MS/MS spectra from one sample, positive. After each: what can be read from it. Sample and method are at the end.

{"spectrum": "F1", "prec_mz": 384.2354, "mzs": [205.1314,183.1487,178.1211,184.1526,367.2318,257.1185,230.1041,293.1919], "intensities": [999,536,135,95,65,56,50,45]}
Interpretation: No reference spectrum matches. No confident formula. Elutes at 219 s.

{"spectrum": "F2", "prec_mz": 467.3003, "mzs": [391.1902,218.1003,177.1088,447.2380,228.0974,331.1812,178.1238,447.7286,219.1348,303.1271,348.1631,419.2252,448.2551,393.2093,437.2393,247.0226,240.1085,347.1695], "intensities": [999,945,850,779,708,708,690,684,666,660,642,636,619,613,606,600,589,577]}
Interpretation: Ion formula probably C26H43O7+. Much of the strong signal is not assigned to this ion. Elutes at 228 s.

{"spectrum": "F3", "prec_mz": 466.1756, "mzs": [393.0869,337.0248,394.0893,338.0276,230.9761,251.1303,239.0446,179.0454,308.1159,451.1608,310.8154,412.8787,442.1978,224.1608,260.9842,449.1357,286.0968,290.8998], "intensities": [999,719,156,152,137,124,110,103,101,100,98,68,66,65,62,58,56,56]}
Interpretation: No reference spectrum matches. Candidate ion formulas, none certain: C28H24N3O4+, score 0.23. Elutes at 307 s.

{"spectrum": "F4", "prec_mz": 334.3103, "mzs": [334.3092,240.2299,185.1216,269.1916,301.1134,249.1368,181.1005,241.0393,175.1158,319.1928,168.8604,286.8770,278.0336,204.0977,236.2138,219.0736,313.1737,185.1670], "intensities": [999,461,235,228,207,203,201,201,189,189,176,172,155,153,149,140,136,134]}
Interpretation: Ion formula probably C22H40NO+. Much of the strong signal is not assigned to this ion. Elutes at 326 s.

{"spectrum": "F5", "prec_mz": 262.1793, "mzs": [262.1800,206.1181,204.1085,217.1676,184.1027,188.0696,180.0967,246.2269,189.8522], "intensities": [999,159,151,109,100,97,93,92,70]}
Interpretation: Ion formula probably C16H24NO2+. Elutes at 403 s.

{"spectrum": "F6", "prec_mz": 426.3940, "mzs": [326.3045,269.2469,327.3098,214.1745,326.3485,234.0310,279.0735,225.1592,325.0282,270.2549,367.1935,383.9949,408.3438,399.1409,199.0724,286.2727,294.1199,368.2605], "intensities": [999,479,248,164,161,138,128,126,126,122,119,119,117,99,94,94,94,94], "label": ["C20H40NO2+","C17H33O2+","","","","","","","","","","","","","","C17H36NO2+","",""]}
Interpretation: Ion formula probably C26H52NO3+. Elutes at 416 s.

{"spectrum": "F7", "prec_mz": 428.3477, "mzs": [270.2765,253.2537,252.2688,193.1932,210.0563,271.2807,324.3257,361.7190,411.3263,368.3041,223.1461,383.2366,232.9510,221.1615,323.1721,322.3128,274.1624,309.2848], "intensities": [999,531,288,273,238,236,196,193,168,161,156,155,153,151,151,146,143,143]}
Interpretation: Ion formula probably C23H46N3O4+. Elutes at 425 s.

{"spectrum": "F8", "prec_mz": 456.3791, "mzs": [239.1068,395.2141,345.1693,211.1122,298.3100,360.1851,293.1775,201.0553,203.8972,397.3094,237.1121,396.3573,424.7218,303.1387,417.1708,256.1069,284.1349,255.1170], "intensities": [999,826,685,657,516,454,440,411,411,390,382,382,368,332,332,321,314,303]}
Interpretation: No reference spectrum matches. No confident formula. Mass differences fit C2H4O2 to 396.3573. Elutes at 465 s.

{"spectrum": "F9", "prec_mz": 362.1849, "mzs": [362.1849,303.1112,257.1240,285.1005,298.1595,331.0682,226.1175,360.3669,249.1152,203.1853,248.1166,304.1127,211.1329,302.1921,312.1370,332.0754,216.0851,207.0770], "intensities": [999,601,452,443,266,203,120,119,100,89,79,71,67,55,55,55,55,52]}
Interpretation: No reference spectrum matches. No confident formula. Mass differences fit C3H9N to 303.1112. Elutes at 475 s.

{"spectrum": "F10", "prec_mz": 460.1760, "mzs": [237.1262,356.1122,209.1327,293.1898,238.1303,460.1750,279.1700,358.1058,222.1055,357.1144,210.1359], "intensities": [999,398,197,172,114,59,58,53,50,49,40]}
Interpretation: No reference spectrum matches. Candidate ion formulas, none certain: C19H30N3O8S+, score 0.12. Elutes at 528 s.

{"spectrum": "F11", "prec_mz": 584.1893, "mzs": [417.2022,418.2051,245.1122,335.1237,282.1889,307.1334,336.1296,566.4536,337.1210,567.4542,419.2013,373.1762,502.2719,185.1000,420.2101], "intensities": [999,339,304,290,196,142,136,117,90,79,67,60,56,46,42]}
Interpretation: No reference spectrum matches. Candidate ion formulas, none certain: C25H34N3O11S+, score 0.12. Elutes at 591 s.

{"spectrum": "F12", "prec_mz": 597.5446, "mzs": [355.3193,299.2568,579.5310,356.3282,327.2914,580.5373,279.2697,376.3181,247.2064,524.4867,285.2394,300.2656,488.3410,296.2596,418.9940,248.2428,594.5023,299.3183], "intensities": [999,982,275,272,173,126,117,109,107,94,90,72,66,64,64,59,58,57], "label": ["C22H43O3+","C18H35O3+","","","","","","","C17H27O+","","","","","","","","",""]}
Interpretation: Likely formula C37H72O5 ([M+H]+, ion C37H73O5+). Class: Glycerolipids. Elutes at 649 s.

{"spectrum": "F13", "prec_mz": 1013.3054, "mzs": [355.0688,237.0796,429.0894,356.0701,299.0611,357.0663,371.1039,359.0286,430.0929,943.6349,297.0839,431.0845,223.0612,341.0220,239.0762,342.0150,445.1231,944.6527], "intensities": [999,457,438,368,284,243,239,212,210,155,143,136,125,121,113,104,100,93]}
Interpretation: Reads as siloxane background ion. Elutes at 653 s.

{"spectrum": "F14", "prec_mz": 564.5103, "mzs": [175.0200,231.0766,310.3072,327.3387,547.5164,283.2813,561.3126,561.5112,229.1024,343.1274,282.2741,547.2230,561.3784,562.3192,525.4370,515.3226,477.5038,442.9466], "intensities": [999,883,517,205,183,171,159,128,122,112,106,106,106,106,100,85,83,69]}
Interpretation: Ion formula probably C32H71NO4P+. Much of the strong signal is not assigned to this ion. Elutes at 672 s.

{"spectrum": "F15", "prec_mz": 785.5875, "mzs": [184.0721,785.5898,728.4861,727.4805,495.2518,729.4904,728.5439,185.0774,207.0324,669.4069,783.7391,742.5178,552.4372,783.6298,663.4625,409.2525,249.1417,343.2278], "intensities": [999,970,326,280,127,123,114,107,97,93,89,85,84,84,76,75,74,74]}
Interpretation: Ion formula probably C44H83NO8P+. What was isolated is the M+1 isotope of that ion. Elutes at 689 s.

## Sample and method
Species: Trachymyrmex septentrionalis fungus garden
Mass spectrometer: maXis
This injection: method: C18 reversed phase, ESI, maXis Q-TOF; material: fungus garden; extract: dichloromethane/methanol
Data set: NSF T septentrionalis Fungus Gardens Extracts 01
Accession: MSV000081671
